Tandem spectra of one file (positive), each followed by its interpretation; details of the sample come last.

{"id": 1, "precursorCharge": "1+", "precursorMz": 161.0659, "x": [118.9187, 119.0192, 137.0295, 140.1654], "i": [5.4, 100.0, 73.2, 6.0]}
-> Probably not a sample metabolite as such: magnesium adduct ion, MgC5H13O4+. This scan alone may not settle the call. (p = 0.79). Observed at 3.1 min.

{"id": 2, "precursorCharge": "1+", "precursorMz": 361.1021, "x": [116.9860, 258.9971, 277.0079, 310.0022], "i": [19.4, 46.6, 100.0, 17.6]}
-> Reads as metal adduct ion. (p = 0.52). Observed at 3.1 min.

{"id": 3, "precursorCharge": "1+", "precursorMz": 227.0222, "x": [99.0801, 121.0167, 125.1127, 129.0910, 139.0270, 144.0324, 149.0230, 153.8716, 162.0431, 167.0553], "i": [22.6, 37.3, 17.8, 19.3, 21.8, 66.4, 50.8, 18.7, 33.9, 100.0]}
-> Reads as siloxane background ion. (p = 0.95) The spectrum may be mixed. Observed at 3.1 min.

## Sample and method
Source: Homo sapiens
Acquired on: Thermo Scientific Q Exactive Orbitrap
Time: 12 months after transplantation
Method: lipidomics positive mode
Material: cerebrospinal fluid
Clinical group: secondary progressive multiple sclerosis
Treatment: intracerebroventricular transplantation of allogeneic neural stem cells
Run details: time group: FU12
Project: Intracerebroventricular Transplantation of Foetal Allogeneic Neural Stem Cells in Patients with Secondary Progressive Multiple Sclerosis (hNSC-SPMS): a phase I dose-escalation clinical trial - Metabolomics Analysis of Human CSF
